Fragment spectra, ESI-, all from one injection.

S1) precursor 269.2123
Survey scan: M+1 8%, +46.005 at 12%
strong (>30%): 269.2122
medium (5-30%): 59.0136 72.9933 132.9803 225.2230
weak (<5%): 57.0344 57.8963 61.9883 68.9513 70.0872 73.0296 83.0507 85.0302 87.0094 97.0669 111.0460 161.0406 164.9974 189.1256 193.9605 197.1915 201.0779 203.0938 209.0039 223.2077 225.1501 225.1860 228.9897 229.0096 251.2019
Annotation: Tentative composition C16H29O3-. Eluted at 14.2 min. Collision energy 30.
Annotated peaks: m/z 57.0344 C3H5O-; m/z 59.0136 C2H3O2-; m/z 72.9933 C2HO3-; m/z 73.0296 C3H5O2-; m/z 83.0507 C5H7O-; m/z 85.0302 C4H5O2-; m/z 87.0094 C3H3O3-; m/z 97.0669 C6H9O-; m/z 111.0460 C6H7O2-; m/z 197.1915 C13H25O- loss of C3H4O2; m/z 223.2077 C15H27O- loss of CH2O2; m/z 225.1501 C13H21O3- loss of C3H8; m/z 225.1860 C14H25O2- loss of C2H4O; m/z 225.2230 C15H29O- loss of CO2; m/z 251.2019 C16H27O2- loss of H2O; m/z 269.2122 C16H29O3- precursor

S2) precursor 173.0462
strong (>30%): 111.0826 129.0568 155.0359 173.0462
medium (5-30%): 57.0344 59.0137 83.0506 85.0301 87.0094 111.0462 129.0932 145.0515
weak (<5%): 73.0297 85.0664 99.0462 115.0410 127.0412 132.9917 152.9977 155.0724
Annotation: The ion is C7H9O5-. The spectrum may be mixed. Eluted at 14.0 min. Collision energy 30.
Annotated peaks: m/z 57.0344 C3H5O-; m/z 59.0137 C2H3O2-; m/z 73.0297 C3H5O2-; m/z 83.0506 C5H7O- loss of C2H2O4; m/z 85.0301 C4H5O2- loss of C3H4O3; m/z 85.0664 C5H9O- loss of C2O4; m/z 87.0094 C3H3O3- loss of C4H6O2; m/z 99.0462 C5H7O2- loss of C2H2O3; m/z 111.0462 C6H7O2- loss of CH2O3; m/z 115.0410 C5H7O3- loss of C2H2O2; m/z 127.0412 C6H7O3- loss of CH2O2; m/z 129.0568 C6H9O3- loss of CO2; m/z 145.0515 C6H9O4- loss of CO; m/z 155.0359 C7H7O4- loss of H2O; m/z 173.0462 C7H9O5- precursor

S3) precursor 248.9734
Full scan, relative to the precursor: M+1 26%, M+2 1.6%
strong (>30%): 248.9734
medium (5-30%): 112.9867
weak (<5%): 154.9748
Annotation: Likely inorganic or metal-containing ion. Eluted at 14.0 min. Collision energy 30.

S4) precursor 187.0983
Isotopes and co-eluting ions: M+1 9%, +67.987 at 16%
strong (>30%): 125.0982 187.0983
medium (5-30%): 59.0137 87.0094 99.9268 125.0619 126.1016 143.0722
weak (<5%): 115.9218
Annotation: Tentative composition C9H15O4-. The call may need more than this one scan. Eluted at 13.9 min. Collision energy 30.
Annotated peaks: m/z 59.0137 C2H3O2-; m/z 87.0094 C3H3O3-; m/z 125.0619 C7H9O2- loss of C2H6O2; m/z 125.0982 C8H13O- loss of CH2O3; m/z 143.0722 C7H11O3- loss of C2H4O; m/z 187.0983 C9H15O4- precursor

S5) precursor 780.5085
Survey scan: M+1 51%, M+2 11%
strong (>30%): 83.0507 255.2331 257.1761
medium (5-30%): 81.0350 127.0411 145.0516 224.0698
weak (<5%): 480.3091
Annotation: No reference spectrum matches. Formula: undetermined. By mass alone: 83.0507 C5H7O-, 81.0350 C5H5O-. Eluted at 14.1 min. Collision energy 30.

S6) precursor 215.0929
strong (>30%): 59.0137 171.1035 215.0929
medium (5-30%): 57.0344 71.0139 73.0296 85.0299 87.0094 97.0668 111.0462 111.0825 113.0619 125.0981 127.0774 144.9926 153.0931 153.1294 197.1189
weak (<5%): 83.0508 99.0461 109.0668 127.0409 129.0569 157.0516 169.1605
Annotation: Tentative composition C10H15O5-. The spectrum may be mixed. Eluted at 14.0 min. Collision energy 30.
Annotated peaks: m/z 57.0344 C3H5O-; m/z 59.0137 C2H3O2-; m/z 71.0139 C3H3O2-; m/z 73.0296 C3H5O2-; m/z 83.0508 C5H7O-; m/z 85.0299 C4H5O2-; m/z 87.0094 C3H3O3-; m/z 97.0668 C6H9O-; m/z 99.0461 C5H7O2-; m/z 109.0668 C7H9O-; m/z 111.0462 C6H7O2-; m/z 111.0825 C7H11O-; m/z 125.0981 C8H13O- loss of C2H2O4; m/z 127.0409 C6H7O3- loss of C4H8O2; m/z 127.0774 C7H11O2- loss of C3H4O3; m/z 153.0931 C9H13O2- loss of CH2O3; m/z 157.0516 C7H9O4- loss of C3H6O; m/z 171.1035 C9H15O3- loss of CO2; m/z 215.0929 C10H15O5- precursor

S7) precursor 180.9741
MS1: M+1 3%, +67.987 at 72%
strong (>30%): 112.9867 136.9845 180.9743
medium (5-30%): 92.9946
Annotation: Likely inorganic or metal-containing ion. Eluted at 14.1 min. Collision energy 30.

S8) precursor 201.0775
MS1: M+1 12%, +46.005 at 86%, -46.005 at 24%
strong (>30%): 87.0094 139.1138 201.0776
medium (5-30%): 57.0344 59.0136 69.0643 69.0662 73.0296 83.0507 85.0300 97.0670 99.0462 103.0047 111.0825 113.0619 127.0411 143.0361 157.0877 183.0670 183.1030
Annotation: Tentative composition C9H13O5-. Eluted at 14.0 min. Collision energy 30.
Annotated peaks: m/z 57.0344 C3H5O-; m/z 59.0136 C2H3O2-; m/z 73.0296 C3H5O2-; m/z 83.0507 C5H7O-; m/z 85.0300 C4H5O2-; m/z 87.0094 C3H3O3-; m/z 97.0670 C6H9O-; m/z 99.0462 C5H7O2-; m/z 103.0047 C3H3O4- loss of C6H10O; m/z 111.0825 C7H11O- loss of C2H2O4; m/z 127.0411 C6H7O3- loss of C3H6O2; m/z 143.0361 C6H7O4- loss of C3H6O; m/z 157.0877 C8H13O3- loss of CO2; m/z 183.0670 C9H11O4- loss of H2O; m/z 201.0776 C9H13O5- precursor

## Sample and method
Source: Homo sapiens
Acquired on: Thermo Q Exactive Orbitrap
Preparation in this study: Cells scraped, lipids extracted with methanol/MTBE/water, upper phase dried; reversed-phase C18 LC on Thermo Q Exactive Orbitrap with positive/negative polarity switching.
Strain: MiaPaCa-2
Material: pancreatic cancer cells
Extract: methanol/MTBE/water lipid extraction (upper MTBE phase)
This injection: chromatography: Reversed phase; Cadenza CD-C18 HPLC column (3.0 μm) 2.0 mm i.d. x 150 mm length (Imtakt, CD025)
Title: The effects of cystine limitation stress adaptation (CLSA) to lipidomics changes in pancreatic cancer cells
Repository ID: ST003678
